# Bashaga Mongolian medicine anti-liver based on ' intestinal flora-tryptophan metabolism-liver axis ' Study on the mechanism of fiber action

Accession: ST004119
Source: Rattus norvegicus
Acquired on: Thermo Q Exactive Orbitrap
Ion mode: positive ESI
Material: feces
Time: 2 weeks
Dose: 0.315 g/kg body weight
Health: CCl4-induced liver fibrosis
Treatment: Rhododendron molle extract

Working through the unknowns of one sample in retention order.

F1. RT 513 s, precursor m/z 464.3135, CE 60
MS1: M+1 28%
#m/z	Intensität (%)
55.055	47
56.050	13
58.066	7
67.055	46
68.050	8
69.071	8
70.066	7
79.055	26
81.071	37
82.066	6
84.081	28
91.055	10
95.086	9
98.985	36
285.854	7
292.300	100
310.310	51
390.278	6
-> Tentative composition C23H47NO6P+. Class: Glycerophospholipids.
Peak formulas, by exact mass: m/z 55.055 C4H7+; m/z 56.050 C3H6N+; m/z 58.066 C3H8N+; m/z 67.055 C5H7+; m/z 68.050 C4H6N+; m/z 69.071 C5H9+; m/z 70.066 C4H8N+; m/z 79.055 C6H7+; m/z 81.071 C6H9+; m/z 82.066 C5H8N+; m/z 84.081 C5H10N+; m/z 91.055 C7H7+; m/z 95.086 C7H11+; m/z 98.985 H4O4P+; m/z 390.278 C20H41NO4P+

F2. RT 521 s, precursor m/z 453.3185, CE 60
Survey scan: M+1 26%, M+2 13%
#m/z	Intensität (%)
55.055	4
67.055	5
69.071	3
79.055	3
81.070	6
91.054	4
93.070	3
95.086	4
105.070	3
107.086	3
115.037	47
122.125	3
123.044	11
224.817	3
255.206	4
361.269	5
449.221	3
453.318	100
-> Likely formula C24H46O6 ([M+Na]+, ion C24H46NaO6+).
Peak formulas, by exact mass: m/z 55.055 C4H7+; m/z 67.055 C5H7+; m/z 69.071 C5H9+; m/z 79.055 C6H7+; m/z 81.070 C6H9+; m/z 91.054 C7H7+; m/z 93.070 C7H9+; m/z 95.086 C7H11+; m/z 105.070 C8H9+; m/z 107.086 C8H11+; m/z 115.037 C3H8NaO3+; m/z 123.044 C7H7O2+; m/z 453.318 C24H46NaO6+ precursor

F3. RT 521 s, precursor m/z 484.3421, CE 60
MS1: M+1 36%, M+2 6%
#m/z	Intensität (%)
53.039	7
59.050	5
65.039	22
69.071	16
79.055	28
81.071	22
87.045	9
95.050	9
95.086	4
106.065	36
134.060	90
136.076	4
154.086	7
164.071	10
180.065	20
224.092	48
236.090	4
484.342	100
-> Tentative composition C30H46NO4+.
Peak formulas, by exact mass: m/z 53.039 C4H5+; m/z 59.050 C3H7O+; m/z 65.039 C5H5+; m/z 69.071 C5H9+; m/z 79.055 C6H7+; m/z 81.071 C6H9+; m/z 87.045 C4H7O2+; m/z 95.050 C6H7O+; m/z 95.086 C7H11+; m/z 106.065 C7H8N+; m/z 134.060 C8H8NO+; m/z 154.086 C8H12NO2+; m/z 164.071 C9H10NO2+; m/z 224.092 C11H14NO4+; m/z 484.342 C30H46NO4+ precursor

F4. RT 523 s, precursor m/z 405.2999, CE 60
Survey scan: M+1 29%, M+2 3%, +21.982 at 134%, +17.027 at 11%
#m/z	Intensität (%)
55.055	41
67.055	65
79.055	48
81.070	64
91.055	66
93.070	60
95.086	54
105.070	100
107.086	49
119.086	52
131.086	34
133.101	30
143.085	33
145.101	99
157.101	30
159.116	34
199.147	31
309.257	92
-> [M+H]+ of C25H40O4; a weak lead is methyl (3alpha)-3-hydroxy-12-oxocholan-24-oate, COC(=O)CCC(C)C1CCC2C3CCC4CC(O)CCC4(C)C3CC(=O)C12C or something close to it. Class: Steroids and steroid derivatives.
Structure candidates for C25H40O4 [M+H]+, most likely first: methyl (3alpha)-3-hydroxy-12-oxocholan-24-oate, COC(=O)CCC(C)C1CCC2C3CCC4CC(O)CCC4(C)C3CC(=O)C12C: 18%; other: 82%
Peak formulas, by exact mass: m/z 55.055 C4H7+; m/z 67.055 C5H7+; m/z 79.055 C6H7+; m/z 81.070 C6H9+; m/z 91.055 C7H7+; m/z 93.070 C7H9+; m/z 95.086 C7H11+; m/z 105.070 C8H9+; m/z 107.086 C8H11+; m/z 119.086 C9H11+; m/z 131.086 C10H11+; m/z 133.101 C10H13+; m/z 143.085 C11H11+; m/z 145.101 C11H13+; m/z 157.101 C12H13+

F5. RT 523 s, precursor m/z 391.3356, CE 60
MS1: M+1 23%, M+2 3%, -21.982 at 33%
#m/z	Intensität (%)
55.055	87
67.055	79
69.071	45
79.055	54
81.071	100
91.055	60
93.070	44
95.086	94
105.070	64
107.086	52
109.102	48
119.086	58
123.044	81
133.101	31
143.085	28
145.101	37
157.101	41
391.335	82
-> Tentative composition C29H43+.
Peak formulas, by exact mass: m/z 55.055 C4H7+; m/z 67.055 C5H7+; m/z 69.071 C5H9+; m/z 79.055 C6H7+; m/z 81.071 C6H9+; m/z 91.055 C7H7+; m/z 93.070 C7H9+; m/z 95.086 C7H11+; m/z 105.070 C8H9+; m/z 107.086 C8H11+; m/z 109.102 C8H13+; m/z 119.086 C9H11+; m/z 133.101 C10H13+; m/z 143.085 C11H11+; m/z 145.101 C11H13+; m/z 157.101 C12H13+; m/z 391.335 C29H43+ precursor

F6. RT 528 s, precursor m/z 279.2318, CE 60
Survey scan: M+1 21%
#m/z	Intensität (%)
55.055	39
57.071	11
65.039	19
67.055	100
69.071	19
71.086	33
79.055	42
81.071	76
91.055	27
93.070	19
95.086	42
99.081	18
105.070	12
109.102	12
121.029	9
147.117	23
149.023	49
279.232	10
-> A weak lead: FA 18:2;O, C18H32O3, [M+H-H2O]+.
Peak formulas, by exact mass: m/z 55.055 C4H7+; m/z 57.071 C4H9+; m/z 65.039 C5H5+; m/z 67.055 C5H7+; m/z 69.071 C5H9+; m/z 71.086 C5H11+; m/z 79.055 C6H7+; m/z 81.071 C6H9+; m/z 91.055 C7H7+; m/z 93.070 C7H9+; m/z 95.086 C7H11+; m/z 99.081 C6H11O+; m/z 105.070 C8H9+; m/z 109.102 C8H13+; m/z 147.117 C11H15+; m/z 279.232 C18H31O2+ precursor

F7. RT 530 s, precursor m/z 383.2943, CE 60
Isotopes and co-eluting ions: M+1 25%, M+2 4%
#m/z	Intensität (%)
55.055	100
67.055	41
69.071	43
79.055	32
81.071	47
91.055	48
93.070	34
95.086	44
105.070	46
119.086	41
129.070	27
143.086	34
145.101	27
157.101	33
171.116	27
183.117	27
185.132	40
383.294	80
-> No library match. No confident formula. By mass alone: 129.070 C10H9+, 119.086 C9H11+, 105.070 C8H9+, 95.086 C7H11+, 93.070 C7H9+, 91.055 C7H7+, 81.071 C6H9+, 79.055 C6H7+, 69.071 C5H9+.

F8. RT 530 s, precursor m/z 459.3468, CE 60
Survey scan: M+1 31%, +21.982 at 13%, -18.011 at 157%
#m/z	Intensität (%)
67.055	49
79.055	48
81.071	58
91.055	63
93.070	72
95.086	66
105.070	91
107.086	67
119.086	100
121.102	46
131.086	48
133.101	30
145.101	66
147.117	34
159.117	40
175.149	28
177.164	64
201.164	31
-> Likely formula C29H46O4 ([M+H]+, ion C29H47O4+). Class: Prenol lipids.
Peak formulas, by exact mass: m/z 67.055 C5H7+; m/z 79.055 C6H7+; m/z 81.071 C6H9+; m/z 91.055 C7H7+; m/z 93.070 C7H9+; m/z 95.086 C7H11+; m/z 105.070 C8H9+; m/z 107.086 C8H11+; m/z 119.086 C9H11+; m/z 121.102 C9H13+; m/z 131.086 C10H11+; m/z 133.101 C10H13+; m/z 145.101 C11H13+; m/z 147.117 C11H15+; m/z 159.117 C12H15+; m/z 175.149 C13H19+; m/z 177.164 C13H21+; m/z 201.164 C15H21+

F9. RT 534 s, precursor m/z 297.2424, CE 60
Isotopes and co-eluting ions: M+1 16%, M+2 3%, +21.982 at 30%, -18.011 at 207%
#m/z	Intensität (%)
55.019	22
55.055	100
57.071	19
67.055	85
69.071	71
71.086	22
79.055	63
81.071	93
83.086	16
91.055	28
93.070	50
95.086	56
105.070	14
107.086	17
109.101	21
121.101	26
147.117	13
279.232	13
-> A weak lead: FA 18:2;O, C18H32O3, [M+H]+.
Peak formulas, by exact mass: m/z 55.019 C3H3O+; m/z 55.055 C4H7+; m/z 57.071 C4H9+; m/z 67.055 C5H7+; m/z 69.071 C5H9+; m/z 71.086 C5H11+; m/z 79.055 C6H7+; m/z 81.071 C6H9+; m/z 83.086 C6H11+; m/z 91.055 C7H7+; m/z 93.070 C7H9+; m/z 95.086 C7H11+; m/z 105.070 C8H9+; m/z 107.086 C8H11+; m/z 109.101 C8H13+; m/z 121.101 C9H13+; m/z 147.117 C11H15+

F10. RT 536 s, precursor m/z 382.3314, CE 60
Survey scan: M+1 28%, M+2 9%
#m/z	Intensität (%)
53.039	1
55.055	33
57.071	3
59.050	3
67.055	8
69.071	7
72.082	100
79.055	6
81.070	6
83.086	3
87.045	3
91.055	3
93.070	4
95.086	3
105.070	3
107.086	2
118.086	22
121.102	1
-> Likely the lipid FA 18:1 amide of valine (C23H43NO3, [M+H]+).
Peak formulas, by exact mass: m/z 55.055 C4H7+; m/z 67.055 C5H7+; m/z 69.071 C5H9+; m/z 72.082 C4H10N+; m/z 79.055 C6H7+; m/z 81.070 C6H9+; m/z 118.086 C5H12NO2+

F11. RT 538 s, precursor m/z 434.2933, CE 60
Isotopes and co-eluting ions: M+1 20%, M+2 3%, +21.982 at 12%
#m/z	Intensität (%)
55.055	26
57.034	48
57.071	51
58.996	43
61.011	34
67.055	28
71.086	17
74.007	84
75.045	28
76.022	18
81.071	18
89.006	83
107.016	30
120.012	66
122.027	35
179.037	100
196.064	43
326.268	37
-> Tentative composition C22H44NO5S+. Class: Carboxylic acids and derivatives.
Peak formulas, by exact mass: m/z 55.055 C4H7+; m/z 57.034 C3H5O+; m/z 57.071 C4H9+; m/z 58.996 C2H3S+; m/z 61.011 C2H5S+; m/z 67.055 C5H7+; m/z 71.086 C5H11+; m/z 74.007 C2H4NS+; m/z 75.045 C3H7O2+; m/z 76.022 C2H6NS+; m/z 81.071 C6H9+; m/z 89.006 C3H5OS+; m/z 107.016 C3H7O2S+; m/z 120.012 C3H6NO2S+; m/z 122.027 C3H8NO2S+; m/z 196.064 C6H14NO4S+

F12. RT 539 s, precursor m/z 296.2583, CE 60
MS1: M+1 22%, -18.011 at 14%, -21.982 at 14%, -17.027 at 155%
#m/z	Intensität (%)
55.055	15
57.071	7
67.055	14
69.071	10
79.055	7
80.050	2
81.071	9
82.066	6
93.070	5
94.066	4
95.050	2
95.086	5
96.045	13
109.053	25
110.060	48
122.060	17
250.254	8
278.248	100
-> Composition C18H34NO2+; not identified further.
Peak formulas, by exact mass: m/z 55.055 C4H7+; m/z 57.071 C4H9+; m/z 67.055 C5H7+; m/z 69.071 C5H9+; m/z 79.055 C6H7+; m/z 81.071 C6H9+; m/z 82.066 C5H8N+; m/z 93.070 C7H9+; m/z 94.066 C6H8N+; m/z 95.086 C7H11+; m/z 96.045 C5H6NO+; m/z 109.053 C6H7NO+•; m/z 110.060 C6H8NO+; m/z 122.060 C7H8NO+; m/z 250.254 C17H32N+

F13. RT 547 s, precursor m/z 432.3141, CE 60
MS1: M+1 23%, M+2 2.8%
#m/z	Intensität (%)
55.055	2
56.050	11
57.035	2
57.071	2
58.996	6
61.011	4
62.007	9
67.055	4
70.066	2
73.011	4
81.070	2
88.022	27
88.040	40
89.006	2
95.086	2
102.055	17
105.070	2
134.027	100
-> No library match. Tentative formulas, best first: C23H46NO4S+ (score 0.88, explains 66%). If right, neutral C23H45NO4S, [M+H]+. Assuming C23H46NO4S+: fragment formulas: 134.027 C4H8NO2S+, 102.055 C4H8NO2+, 88.040 C3H6NO2+, 88.022 C3H6NS+, 62.007 CH4NS+, 58.996 C2H3S+, 56.050 C3H6N+.

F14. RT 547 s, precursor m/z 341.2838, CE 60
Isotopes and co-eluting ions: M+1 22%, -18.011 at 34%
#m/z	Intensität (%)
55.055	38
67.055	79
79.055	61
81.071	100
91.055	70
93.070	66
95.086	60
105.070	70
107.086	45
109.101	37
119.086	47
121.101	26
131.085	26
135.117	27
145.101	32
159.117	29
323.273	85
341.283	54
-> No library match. No confident formula. By mass alone: 135.117 C10H15+, 121.101 C9H13+, 119.086 C9H11+, 109.101 C8H13+, 107.086 C8H11+, 105.070 C8H9+, 95.086 C7H11+, 93.070 C7H9+, 91.055 C7H7+, 81.071 C6H9+, 79.055 C6H7+.

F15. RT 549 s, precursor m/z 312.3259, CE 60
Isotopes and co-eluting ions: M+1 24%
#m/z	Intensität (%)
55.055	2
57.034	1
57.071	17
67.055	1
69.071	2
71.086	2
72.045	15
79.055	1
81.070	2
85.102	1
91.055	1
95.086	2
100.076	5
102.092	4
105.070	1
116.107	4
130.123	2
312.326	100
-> Likely formula C20H41NO ([M+H]+, ion C20H42NO+). Class: Fatty Acyls.
Structure candidates for C20H41NO [M+H]+, most likely first: N,N-dimethyloctadecanamide, CCCCCCCCCCCCCCCCCC(=O)N(C)C: 30%; other: 70%
Peak formulas, by exact mass: m/z 55.055 C4H7+; m/z 57.034 C3H5O+; m/z 57.071 C4H9+; m/z 67.055 C5H7+; m/z 69.071 C5H9+; m/z 71.086 C5H11+; m/z 72.045 C3H6NO+; m/z 79.055 C6H7+; m/z 81.070 C6H9+; m/z 85.102 C6H13+; m/z 95.086 C7H11+; m/z 100.076 C5H10NO+; m/z 102.092 C5H12NO+; m/z 116.107 C6H14NO+; m/z 130.123 C7H16NO+; m/z 312.326 C20H42NO+ precursor

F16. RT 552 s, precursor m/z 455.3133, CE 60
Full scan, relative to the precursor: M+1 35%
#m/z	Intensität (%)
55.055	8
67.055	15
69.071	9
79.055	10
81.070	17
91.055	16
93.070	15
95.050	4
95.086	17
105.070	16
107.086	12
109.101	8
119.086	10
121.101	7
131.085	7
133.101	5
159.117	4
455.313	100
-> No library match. Tentative formulas, best first: C22H48O7P+ (score 0.42, explains 73%); C27H44NaO4+ (score 0.13, explains 73%). By mass alone: 133.101 C10H13+, 119.086 C9H11+, 109.101 C8H13+, 107.086 C8H11+, 105.070 C8H9+, 95.086 C7H11+, 95.050 C6H7O+, 93.070 C7H9+, 91.055 C7H7+, 81.070 C6H9+, 79.055 C6H7+, 69.071 C5H9+.

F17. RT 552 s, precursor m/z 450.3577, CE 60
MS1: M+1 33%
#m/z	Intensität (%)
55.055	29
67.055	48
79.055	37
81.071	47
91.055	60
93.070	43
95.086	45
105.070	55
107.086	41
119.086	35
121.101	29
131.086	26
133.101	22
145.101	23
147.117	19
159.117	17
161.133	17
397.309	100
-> Composition C27H48NO4+; not identified further. Class: Steroids and steroid derivatives.
Peak formulas, by exact mass: m/z 55.055 C4H7+; m/z 67.055 C5H7+; m/z 79.055 C6H7+; m/z 81.071 C6H9+; m/z 91.055 C7H7+; m/z 93.070 C7H9+; m/z 95.086 C7H11+; m/z 105.070 C8H9+; m/z 107.086 C8H11+; m/z 119.086 C9H11+; m/z 121.101 C9H13+; m/z 131.086 C10H11+; m/z 133.101 C10H13+; m/z 145.101 C11H13+; m/z 147.117 C11H15+; m/z 159.117 C12H15+; m/z 161.133 C12H17+

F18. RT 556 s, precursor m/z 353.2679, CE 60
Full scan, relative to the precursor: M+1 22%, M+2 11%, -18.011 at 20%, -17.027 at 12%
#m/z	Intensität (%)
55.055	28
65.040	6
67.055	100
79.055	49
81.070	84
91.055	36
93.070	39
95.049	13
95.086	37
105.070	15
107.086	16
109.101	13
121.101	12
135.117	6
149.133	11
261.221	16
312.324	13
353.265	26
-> Likely the lipid MG 18:3 (C21H36O4, [M+H]+).
Peak formulas, by exact mass: m/z 55.055 C4H7+; m/z 65.040 C5H5+; m/z 67.055 C5H7+; m/z 79.055 C6H7+; m/z 81.070 C6H9+; m/z 91.055 C7H7+; m/z 93.070 C7H9+; m/z 95.049 C6H7O+; m/z 95.086 C7H11+; m/z 105.070 C8H9+; m/z 107.086 C8H11+; m/z 109.101 C8H13+; m/z 121.101 C9H13+; m/z 135.117 C10H15+; m/z 149.133 C11H17+

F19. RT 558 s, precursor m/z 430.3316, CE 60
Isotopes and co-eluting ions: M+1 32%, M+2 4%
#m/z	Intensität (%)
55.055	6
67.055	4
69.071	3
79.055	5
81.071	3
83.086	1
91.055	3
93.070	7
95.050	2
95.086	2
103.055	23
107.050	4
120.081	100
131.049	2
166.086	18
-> A weak lead: FA 18:1 amide of phenylalanine, C27H43NO3, [M+H]+.
Peak formulas, by exact mass: m/z 55.055 C4H7+; m/z 67.055 C5H7+; m/z 79.055 C6H7+; m/z 93.070 C7H9+; m/z 103.055 C8H7+; m/z 120.081 C8H10N+; m/z 166.086 C9H12NO2+

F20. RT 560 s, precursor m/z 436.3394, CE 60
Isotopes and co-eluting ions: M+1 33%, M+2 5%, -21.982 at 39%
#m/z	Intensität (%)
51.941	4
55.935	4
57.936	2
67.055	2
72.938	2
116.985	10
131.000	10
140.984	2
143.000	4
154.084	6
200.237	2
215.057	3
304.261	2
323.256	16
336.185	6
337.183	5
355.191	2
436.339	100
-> Tentative composition C24H47NNaO4+.

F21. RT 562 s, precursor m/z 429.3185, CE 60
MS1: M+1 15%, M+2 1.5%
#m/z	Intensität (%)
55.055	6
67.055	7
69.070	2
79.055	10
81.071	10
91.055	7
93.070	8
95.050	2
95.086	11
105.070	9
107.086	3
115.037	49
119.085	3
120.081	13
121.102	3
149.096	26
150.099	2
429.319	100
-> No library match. No confident formula. By mass alone: 121.102 C9H13+, 120.081 C8H10N+, 107.086 C8H11+, 105.070 C8H9+, 95.086 C7H11+, 93.070 C7H9+, 91.055 C7H7+, 81.071 C6H9+, 79.055 C6H7+, 67.055 C5H7+.

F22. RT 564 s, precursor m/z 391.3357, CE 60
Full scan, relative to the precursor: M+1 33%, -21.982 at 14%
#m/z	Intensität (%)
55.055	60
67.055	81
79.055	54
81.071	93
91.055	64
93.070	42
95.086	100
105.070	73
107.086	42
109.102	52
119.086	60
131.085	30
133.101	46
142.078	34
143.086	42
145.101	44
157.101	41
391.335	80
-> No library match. No confident formula. By mass alone: 133.101 C10H13+, 119.086 C9H11+, 109.102 C8H13+, 107.086 C8H11+, 105.070 C8H9+, 95.086 C7H11+, 93.070 C7H9+, 91.055 C7H7+, 81.071 C6H9+, 79.055 C6H7+.

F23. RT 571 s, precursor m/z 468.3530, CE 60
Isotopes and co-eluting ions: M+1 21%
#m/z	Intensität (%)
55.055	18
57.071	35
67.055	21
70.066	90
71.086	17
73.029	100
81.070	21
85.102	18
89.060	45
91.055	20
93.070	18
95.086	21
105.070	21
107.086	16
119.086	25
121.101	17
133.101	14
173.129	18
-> Tentative composition C23H50NO8+. The call may need more than this one scan.
Peak formulas, by exact mass: m/z 55.055 C4H7+; m/z 57.071 C4H9+; m/z 67.055 C5H7+; m/z 71.086 C5H11+; m/z 73.029 C3H5O2+; m/z 81.070 C6H9+; m/z 85.102 C6H13+; m/z 89.060 C4H9O2+; m/z 91.055 C7H7+; m/z 93.070 C7H9+; m/z 95.086 C7H11+; m/z 105.070 C8H9+; m/z 107.086 C8H11+; m/z 119.086 C9H11+; m/z 121.101 C9H13+; m/z 133.101 C10H13+

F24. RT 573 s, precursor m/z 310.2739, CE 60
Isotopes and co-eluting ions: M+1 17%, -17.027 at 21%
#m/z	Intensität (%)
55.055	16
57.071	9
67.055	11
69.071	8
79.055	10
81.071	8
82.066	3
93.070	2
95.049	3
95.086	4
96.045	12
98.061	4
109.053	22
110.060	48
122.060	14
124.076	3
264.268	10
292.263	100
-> Composition C19H36NO2+; not identified further.
Peak formulas, by exact mass: m/z 55.055 C4H7+; m/z 57.071 C4H9+; m/z 67.055 C5H7+; m/z 69.071 C5H9+; m/z 79.055 C6H7+; m/z 81.071 C6H9+; m/z 96.045 C5H6NO+; m/z 109.053 C6H7NO+•; m/z 110.060 C6H8NO+; m/z 122.060 C7H8NO+

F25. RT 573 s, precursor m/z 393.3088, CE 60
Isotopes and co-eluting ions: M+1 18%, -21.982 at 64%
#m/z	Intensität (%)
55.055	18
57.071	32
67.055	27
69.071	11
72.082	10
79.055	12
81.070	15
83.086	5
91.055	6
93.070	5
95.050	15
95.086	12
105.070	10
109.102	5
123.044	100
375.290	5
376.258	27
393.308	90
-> Tentative composition C21H42N2NaO3+. Another ion of the same compound would help confirm this.
Peak formulas, by exact mass: m/z 55.055 C4H7+; m/z 57.071 C4H9+; m/z 67.055 C5H7+; m/z 69.071 C5H9+; m/z 72.082 C4H10N+; m/z 79.055 C6H7+; m/z 81.070 C6H9+; m/z 83.086 C6H11+; m/z 91.055 C7H7+; m/z 93.070 C7H9+; m/z 95.050 C6H7O+; m/z 95.086 C7H11+; m/z 105.070 C8H9+; m/z 109.102 C8H13+; m/z 123.044 C7H7O2+; m/z 393.308 C21H42N2NaO3+ precursor
